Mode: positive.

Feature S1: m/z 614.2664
126.022 853 [C2H8NO3S+]
208.064 861 [C7H14NO4S+]
209.133 438 [C16H17+]
213.164 459 [C16H21+]
227.144 692 [C16H19O+]
319.242 1061 [C24H31+]
337.252 3374 [C24H33O+]
338.255 969
462.266 10000
463.269 2617
464.267 640
480.276 1255
481.279 519
498.286 407
-> Best ion formula, uncertain: C26H48NO11S2+. Another ion of the same compound would help confirm this. Estimated probability 0.85. Elutes at 125 s.

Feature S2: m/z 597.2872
126.023 1661 [C2H8NO3S+]
133.098 792 [C5H13N2O2+]
149.130 814
180.102 1193 [C10H14NO2+]
201.162 1538 [C15H21+]
208.064 948 [C7H14NO4S+]
215.179 1538 [C16H23+]
217.159 836 [C15H21O+]
288.123 948 [C16H18NO4+]
301.158 903
302.142 1271 [C14H24NO4S+]
321.255 1460
337.251 803
339.268 1371 [C24H35O+]
344.173 1382
345.177 847
382.202 881
462.278 903
464.282 10000
465.282 4136
470.264 3032
595.339 2263
-> [M+NH4]+ of C26H45NO9S2; probably Taurochenodeoxycholic acid 3-sulfate, CC(CCC(=O)NCCS(=O)(=O)O)C1CCC2C3C(O)CC4CC(OS(=O)(=O)O)CCC4(C)C3CCC12C or a near isomer. Class: Steroids and steroid derivatives. Estimated probability 0.76. Elutes at 136 s.
Ranked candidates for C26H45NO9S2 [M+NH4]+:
- 0.47 Taurochenodeoxycholic acid 3-sulfate, CC(CCC(=O)NCCS(=O)(=O)O)C1CCC2C3C(O)CC4CC(OS(=O)(=O)O)CCC4(C)C3CCC12C
- 0.14 taurodeoxycholic acid 3-sulfate, CC(CCC(=O)NCCS(=O)(=O)O)C1CCC2C3CCC4CC(OS(=O)(=O)O)CCC4(C)C3CC(O)C12C
- 0.10 Taurochenodeoxycholic acid 7-sulfate, CC(CCC(=O)NCCS(=O)(=O)O)C1CCC2C3C(OS(=O)(=O)O)CC4CC(O)CCC4(C)C3CCC12C
- 0.29 other

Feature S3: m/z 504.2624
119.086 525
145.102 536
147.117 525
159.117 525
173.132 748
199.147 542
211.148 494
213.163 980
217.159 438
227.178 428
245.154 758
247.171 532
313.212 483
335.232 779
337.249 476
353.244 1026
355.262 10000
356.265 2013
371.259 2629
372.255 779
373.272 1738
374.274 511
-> Best ion formula, uncertain: C24H42NO8S+. Another ion of the same compound would help confirm this. Much of the strong signal is not assigned to this ion. Elutes at 139 s.

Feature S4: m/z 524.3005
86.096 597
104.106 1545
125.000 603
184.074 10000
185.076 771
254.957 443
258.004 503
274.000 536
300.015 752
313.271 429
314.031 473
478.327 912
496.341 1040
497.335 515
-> Low-mass fragments fit 104.106 C5H14NO+, 86.096 C5H12N+. Elutes at 217 s.

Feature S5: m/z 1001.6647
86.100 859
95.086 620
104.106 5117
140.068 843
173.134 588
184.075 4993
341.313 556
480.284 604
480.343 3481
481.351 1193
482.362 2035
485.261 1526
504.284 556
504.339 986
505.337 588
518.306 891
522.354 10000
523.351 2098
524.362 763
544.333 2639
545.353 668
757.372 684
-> Low-mass fragments fit 104.106 C5H14NO+, 95.086 C7H11+. Elutes at 230 s.

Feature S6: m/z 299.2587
79.054 2102 [C6H7+]
81.070 7153 [C6H9+]
91.053 4033 [C7H7+]
95.085 10000 [C7H11+]
97.100 2632
105.070 3608 [C8H9+ (C10H26O3 lost)]
107.087 5776
108.090 2102
109.065 2102 [C7H9O+ (C11H26O2 lost)]
109.101 9531 [C8H13+ (C10H22O3 lost)]
119.085 2844 [C9H11+ (C9H24O3 lost)]
123.118 9619
133.101 3462 [C10H13+ (C8H22O3 lost)]
134.104 1932
135.119 2484
137.100 1890
141.127 5625 [C9H17O+ (C9H18O2 lost)]
147.116 3206 [C11H15+ (C7H20O3 lost)]
175.145 1826
183.176 1592 [C12H23O+ (C6H12O2 lost)]
189.163 2739
245.226 1847 [C18H29+ (3 H2O lost)]
-> Tentatively 10-Oxooctadecanoic acid, CCCCCCCCC(=O)CCCCCCCCC(=O)O (C18H34O3, [M+H]+). Class: Fatty Acyls. Estimated probability 0.61. Elutes at 281 s.
Ranked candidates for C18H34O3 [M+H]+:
- 0.61 10-Oxooctadecanoic acid, CCCCCCCCC(=O)CCCCCCCCC(=O)O
- 0.39 other

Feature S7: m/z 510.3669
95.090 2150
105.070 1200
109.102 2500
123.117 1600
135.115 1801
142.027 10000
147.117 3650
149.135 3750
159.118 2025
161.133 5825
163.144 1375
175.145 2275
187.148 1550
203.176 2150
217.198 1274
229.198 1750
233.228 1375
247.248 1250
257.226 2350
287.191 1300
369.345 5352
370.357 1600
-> Low-mass fragments fit 163.144 C7H19N2O2+, 161.133 C12H17+, 159.118 C12H15+, 147.117 C11H15+, 123.117 C9H15+, 109.102 C8H13+, 105.070 C8H9+. Elutes at 304 s.

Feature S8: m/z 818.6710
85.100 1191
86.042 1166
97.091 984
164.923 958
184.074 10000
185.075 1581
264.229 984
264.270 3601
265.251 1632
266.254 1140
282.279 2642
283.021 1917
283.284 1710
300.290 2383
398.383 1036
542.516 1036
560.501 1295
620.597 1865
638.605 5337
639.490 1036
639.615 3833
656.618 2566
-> Losses from the precursor: C6H10O5 to 656.618, C6H12O6 to 638.605. Low-mass fragments fit 85.100 C6H13+. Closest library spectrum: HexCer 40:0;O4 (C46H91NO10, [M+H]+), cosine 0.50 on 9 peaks; too weak to name it. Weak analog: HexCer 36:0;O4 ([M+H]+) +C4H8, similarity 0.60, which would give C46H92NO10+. Elutes at 314 s.

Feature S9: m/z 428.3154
81.071 668 [C6H9+]
93.071 789
103.051 1276
107.084 627 [C8H11+]
120.081 10000 [C8H10N+]
121.085 1478
135.118 749
149.101 668
160.082 992
161.134 627
163.107 668
164.087 668
165.091 1417 [C10H13O2+]
166.087 1437 [C9H12NO2+]
177.039 789
177.090 1295 [C11H13O2+]
187.003 668
187.115 668
203.111 688
205.124 749
208.145 709
219.136 810 [C14H19O2+]
-> Tentatively the lipid FA 18:2 amide of phenylalanine (C27H41NO3, [M+H]+). Estimated probability 0.50. Elutes at 335 s.

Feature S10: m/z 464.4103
63.000 453
65.071 490
97.107 490
109.102 833 [C8H13+]
112.084 429
119.082 674
128.150 478
137.100 515
163.071 466
165.092 10000 [C10H13O2+]
166.096 1617
205.121 1017 [C13H17O2+]
-> Best ion formula, uncertain: C29H54NO3+. Another ion of the same compound would help confirm this. Estimated probability 0.75. Elutes at 398 s.

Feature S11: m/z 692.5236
86.097 609 [C5H12N+]
93.072 707
95.092 625
112.080 493
147.115 510
164.916 444
184.074 10000 [C5H15NO4P+]
194.999 526
218.155 526 [C14H20NO+]
219.112 625
238.063 641
264.266 461
284.305 559
304.024 526
314.272 609
489.319 493
518.311 510
551.500 872 [C35H67O4+ (C2H8NO4P lost)]
554.877 510
689.461 872
690.473 477
692.533 658
-> Best ion formula, uncertain: C37H75NO8P+. Class: Glycerophospholipids. Estimated probability 0.78. Elutes at 415 s.

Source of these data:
Sample origin: Mus musculus
Mass spectrometer: impact
This injection: material: feces; genotype: ApoE knockout
Dataset: ApoE-Knockout Mice Hypoxia Antibiotics
Keywords: Fecal, Mouse, Hypoxia
Repository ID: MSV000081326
